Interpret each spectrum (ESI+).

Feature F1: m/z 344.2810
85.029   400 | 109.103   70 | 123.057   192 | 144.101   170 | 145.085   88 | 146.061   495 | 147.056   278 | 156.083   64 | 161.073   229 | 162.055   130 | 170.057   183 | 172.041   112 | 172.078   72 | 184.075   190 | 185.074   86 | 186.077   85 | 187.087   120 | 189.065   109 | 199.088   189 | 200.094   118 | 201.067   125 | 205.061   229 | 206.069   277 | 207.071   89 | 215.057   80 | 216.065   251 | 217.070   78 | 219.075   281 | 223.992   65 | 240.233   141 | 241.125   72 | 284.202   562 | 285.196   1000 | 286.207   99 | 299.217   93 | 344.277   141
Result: Ion formula probably C19H38NO4+. RT 320 s.

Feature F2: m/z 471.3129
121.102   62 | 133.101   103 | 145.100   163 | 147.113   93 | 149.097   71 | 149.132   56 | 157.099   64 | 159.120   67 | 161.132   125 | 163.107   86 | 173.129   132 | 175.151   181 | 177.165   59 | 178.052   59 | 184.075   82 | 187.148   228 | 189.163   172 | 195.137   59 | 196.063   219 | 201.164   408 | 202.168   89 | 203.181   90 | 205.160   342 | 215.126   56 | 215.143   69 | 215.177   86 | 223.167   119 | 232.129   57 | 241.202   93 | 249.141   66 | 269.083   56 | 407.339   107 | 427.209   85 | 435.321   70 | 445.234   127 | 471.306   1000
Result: Low-mass fragments fit 163.107 C6H15N2O3+, 149.097 C10H13O+, 133.101 C10H13+, 121.102 C9H13+. RT 379 s.

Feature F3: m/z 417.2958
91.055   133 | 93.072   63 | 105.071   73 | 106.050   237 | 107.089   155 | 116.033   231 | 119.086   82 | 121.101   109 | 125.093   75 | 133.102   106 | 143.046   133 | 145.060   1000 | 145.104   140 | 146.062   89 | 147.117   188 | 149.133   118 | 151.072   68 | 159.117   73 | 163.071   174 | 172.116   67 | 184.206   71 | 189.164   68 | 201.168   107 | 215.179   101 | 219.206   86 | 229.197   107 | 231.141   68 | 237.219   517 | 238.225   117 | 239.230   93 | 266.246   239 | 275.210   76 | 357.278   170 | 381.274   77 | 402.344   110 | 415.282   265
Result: Low-mass fragments fit 159.117 C12H15+, 149.133 C11H17+, 147.117 C11H15+, 145.060 C5H9N2O3+, 121.101 C9H13+, 119.086 C9H11+, 106.050 C3H8NO3+, 105.071 C8H9+, 91.055 C7H7+. RT 410 s.

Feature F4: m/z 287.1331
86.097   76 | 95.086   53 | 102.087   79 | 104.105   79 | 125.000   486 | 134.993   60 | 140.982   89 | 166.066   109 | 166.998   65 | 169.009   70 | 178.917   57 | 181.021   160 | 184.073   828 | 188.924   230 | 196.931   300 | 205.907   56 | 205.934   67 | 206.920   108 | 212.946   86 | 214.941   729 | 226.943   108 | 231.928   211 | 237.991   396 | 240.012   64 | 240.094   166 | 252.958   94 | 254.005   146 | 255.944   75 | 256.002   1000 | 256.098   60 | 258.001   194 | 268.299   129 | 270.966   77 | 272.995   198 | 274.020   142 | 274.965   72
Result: Low-mass fragments fit 95.086 C7H11+, 86.097 C5H12N+. RT 416 s.

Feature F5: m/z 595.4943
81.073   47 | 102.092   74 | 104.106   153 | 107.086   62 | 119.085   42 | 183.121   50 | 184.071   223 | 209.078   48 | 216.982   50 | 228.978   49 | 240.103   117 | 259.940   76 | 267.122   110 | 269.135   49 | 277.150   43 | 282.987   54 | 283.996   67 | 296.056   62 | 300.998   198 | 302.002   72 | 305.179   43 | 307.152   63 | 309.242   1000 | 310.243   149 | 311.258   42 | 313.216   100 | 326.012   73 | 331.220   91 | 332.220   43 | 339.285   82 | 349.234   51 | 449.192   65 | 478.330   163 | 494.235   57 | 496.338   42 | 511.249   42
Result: Low-mass fragments fit 107.086 C8H11+, 104.106 C5H14NO+, 102.092 C5H12NO+. Commonly read as 104.106 (choline), though other structures fit. RT 443 s.

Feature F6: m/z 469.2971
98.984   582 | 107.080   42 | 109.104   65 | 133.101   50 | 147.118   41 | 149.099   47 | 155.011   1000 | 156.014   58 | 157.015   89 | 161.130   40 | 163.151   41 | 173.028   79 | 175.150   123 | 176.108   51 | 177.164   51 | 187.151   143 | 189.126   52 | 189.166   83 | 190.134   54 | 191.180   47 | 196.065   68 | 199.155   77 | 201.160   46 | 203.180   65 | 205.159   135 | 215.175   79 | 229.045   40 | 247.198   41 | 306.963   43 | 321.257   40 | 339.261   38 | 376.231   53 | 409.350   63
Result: Ion formula probably C22H46O8P+. A better scan would help confirm this. Estimated probability 0.74. RT 482 s.
Fragment ions: 98.984: H4O4P+ | 133.101: C10H13+ | 147.118: C11H15+ | 155.011: C3H8O5P+ | 177.164: C13H21+ | 189.126: C13H17O+ | 191.180: C14H23+ | 203.180: C15H23+ | 205.159: C14H21O+

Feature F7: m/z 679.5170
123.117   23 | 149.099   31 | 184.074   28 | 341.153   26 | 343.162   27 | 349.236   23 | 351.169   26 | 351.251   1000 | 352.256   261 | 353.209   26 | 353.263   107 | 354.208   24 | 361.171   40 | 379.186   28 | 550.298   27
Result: Ion formula probably C38H72NaO8+. Another ion of the same compound would help confirm this. Estimated probability 0.55. RT 511 s.

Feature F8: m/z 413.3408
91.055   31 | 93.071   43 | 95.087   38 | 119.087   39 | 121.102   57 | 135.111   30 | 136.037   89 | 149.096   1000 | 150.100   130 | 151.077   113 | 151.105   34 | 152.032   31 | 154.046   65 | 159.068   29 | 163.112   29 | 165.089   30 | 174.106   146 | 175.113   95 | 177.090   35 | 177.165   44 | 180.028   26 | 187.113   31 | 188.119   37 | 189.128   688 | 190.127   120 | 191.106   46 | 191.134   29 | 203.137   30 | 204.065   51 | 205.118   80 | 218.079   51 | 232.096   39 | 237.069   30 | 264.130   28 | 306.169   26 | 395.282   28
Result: Low-mass fragments fit 121.102 C9H13+. Formula candidates: C23H45N2O4+ (score 0.20, explains 63%). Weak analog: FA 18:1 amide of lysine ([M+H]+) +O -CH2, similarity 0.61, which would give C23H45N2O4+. RT 658 s.

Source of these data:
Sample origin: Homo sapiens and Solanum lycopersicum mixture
Instrument: maXis
This injection: extract: 70/30 methanol/water, SPE Oasis HLB; material: mixture of human serum (NIST SRM 1950), human fecal extracts and tomato seedling extract; serum percent: 50
Dataset: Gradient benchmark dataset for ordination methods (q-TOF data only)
